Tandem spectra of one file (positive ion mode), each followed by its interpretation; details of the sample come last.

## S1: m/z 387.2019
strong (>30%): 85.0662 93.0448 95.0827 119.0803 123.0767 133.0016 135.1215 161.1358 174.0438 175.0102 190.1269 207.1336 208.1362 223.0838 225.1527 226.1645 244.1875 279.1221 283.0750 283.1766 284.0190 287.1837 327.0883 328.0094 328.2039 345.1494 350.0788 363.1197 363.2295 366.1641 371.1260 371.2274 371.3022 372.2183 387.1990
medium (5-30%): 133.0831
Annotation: Best ion formula, uncertain: C19H31O8+. This scan alone may not settle the call. Much of the strong signal is not assigned to this ion. tR 2.5 min.

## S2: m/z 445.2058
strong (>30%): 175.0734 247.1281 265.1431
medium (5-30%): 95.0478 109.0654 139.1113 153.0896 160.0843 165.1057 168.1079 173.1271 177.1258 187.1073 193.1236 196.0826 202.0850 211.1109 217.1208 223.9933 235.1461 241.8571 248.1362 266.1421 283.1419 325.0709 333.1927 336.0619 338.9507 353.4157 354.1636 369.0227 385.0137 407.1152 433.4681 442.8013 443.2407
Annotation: Composition C21H33O10+; not identified further. This scan alone may not settle the call. Much of the strong signal is not assigned to this ion. tR 2.6 min.

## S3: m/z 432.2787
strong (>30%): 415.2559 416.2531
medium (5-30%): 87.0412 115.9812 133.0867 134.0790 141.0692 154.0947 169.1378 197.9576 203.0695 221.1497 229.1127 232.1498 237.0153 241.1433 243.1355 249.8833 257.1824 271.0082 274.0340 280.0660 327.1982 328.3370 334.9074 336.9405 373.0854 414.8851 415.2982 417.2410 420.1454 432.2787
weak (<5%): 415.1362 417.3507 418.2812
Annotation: Composition C18H42NO10+; not identified further. This scan alone may not settle the call. tR 2.7 min.

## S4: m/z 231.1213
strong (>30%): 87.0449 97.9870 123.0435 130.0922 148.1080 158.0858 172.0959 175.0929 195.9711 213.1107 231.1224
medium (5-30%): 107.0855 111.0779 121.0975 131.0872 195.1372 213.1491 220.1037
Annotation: Best ion formula, uncertain: C11H19O5+. This scan alone may not settle the call. Much of the strong signal is not assigned to this ion. tR 2.7 min.

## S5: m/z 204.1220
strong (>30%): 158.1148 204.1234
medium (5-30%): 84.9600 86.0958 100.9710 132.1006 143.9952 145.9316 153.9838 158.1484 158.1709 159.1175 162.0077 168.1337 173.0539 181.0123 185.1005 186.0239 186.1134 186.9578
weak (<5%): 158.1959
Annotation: Best ion formula, uncertain: C9H18NO4+. tR 2.7 min.

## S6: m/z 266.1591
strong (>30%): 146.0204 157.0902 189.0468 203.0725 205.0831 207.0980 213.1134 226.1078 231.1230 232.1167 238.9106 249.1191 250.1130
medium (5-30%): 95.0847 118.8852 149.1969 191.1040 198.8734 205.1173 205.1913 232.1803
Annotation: Best ion formula, uncertain: C11H24NO6+. This scan alone may not settle the call. Much of the strong signal is not assigned to this ion. tR 2.7 min.

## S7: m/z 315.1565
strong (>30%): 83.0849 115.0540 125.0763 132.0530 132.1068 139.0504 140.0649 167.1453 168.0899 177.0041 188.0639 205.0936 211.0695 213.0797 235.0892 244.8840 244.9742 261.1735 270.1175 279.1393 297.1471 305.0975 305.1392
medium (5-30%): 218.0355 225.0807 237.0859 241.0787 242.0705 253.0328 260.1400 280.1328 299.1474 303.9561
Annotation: Composition C19H23O4+; not identified further. This scan alone may not settle the call. Much of the strong signal is not assigned to this ion. tR 2.8 min.

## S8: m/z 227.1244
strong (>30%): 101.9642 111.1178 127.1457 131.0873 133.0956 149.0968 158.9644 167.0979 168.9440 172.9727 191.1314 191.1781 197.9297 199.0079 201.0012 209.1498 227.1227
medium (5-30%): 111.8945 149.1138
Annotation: By mass alone: 133.0956 C5H13N2O2+, 111.1178 C8H15+. tR 2.8 min.

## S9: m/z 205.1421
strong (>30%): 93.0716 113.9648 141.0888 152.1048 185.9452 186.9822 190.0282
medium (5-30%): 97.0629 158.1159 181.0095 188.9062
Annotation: Composition C10H21O4+; not identified further. This scan alone may not settle the call. Much of the strong signal is not assigned to this ion. tR 2.8 min.

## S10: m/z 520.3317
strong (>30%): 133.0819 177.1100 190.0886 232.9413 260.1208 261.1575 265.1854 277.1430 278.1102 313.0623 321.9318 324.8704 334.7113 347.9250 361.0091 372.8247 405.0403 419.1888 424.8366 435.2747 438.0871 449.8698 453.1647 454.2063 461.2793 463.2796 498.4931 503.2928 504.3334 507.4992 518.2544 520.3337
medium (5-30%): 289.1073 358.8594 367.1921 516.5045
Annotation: Best ion formula, uncertain: C22H50NO12+. This scan alone may not settle the call. Much of the strong signal is not assigned to this ion. tR 2.9 min.

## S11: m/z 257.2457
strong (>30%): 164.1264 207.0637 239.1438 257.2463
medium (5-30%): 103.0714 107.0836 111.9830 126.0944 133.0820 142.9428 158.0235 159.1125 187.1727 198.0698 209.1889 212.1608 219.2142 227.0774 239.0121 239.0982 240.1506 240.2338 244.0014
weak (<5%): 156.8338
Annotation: Best ion formula, uncertain: C16H33O2+. This scan alone may not settle the call. Much of the strong signal is not assigned to this ion. tR 3.0 min.

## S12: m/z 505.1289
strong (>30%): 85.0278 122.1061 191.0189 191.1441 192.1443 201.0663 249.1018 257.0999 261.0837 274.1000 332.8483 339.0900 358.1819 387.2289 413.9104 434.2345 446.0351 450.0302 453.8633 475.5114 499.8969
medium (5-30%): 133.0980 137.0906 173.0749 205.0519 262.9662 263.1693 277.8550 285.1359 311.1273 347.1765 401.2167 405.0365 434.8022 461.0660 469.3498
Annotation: Best ion formula, uncertain: C22H26NaO12+. Another ion of the same compound would help confirm this. Much of the strong signal is not assigned to this ion. tR 3.0 min.

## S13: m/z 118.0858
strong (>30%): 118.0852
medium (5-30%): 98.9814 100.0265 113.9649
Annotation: Best ion formula, uncertain: C5H12NO2+. This scan alone may not settle the call. tR 3.0 min.

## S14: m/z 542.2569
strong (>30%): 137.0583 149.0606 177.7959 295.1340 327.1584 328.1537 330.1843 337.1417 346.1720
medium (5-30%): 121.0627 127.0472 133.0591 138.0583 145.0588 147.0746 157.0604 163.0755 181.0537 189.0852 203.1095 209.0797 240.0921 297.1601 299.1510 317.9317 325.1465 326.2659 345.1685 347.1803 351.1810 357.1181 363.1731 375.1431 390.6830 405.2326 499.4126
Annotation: Composition C26H40NO11+; not identified further. This scan alone may not settle the call. tR 3.0 min.

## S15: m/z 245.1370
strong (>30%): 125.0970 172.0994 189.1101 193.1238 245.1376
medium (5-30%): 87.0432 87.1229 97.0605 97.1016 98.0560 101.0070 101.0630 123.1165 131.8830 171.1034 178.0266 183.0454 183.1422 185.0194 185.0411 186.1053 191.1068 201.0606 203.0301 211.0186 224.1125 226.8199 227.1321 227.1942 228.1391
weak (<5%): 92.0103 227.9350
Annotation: Best ion formula, uncertain: C12H21O5+. This scan alone may not settle the call. Much of the strong signal is not assigned to this ion. tR 3.1 min.

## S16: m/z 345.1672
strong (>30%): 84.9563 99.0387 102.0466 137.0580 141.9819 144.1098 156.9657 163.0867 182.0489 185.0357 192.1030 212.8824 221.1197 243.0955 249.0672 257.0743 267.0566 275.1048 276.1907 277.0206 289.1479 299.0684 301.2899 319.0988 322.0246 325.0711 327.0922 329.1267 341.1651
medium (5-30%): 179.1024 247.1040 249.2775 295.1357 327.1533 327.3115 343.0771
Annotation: Composition C20H25O5+; not identified further. This scan alone may not settle the call. Much of the strong signal is not assigned to this ion. tR 3.1 min.

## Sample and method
Source: Homo sapiens
Acquired on: maXis
This injection: treatment: personal products before study; material: skin swab, Foot; clinical group: healthy; time: week 0; method: C18 positive ESI, maXis Q-TOF
Project: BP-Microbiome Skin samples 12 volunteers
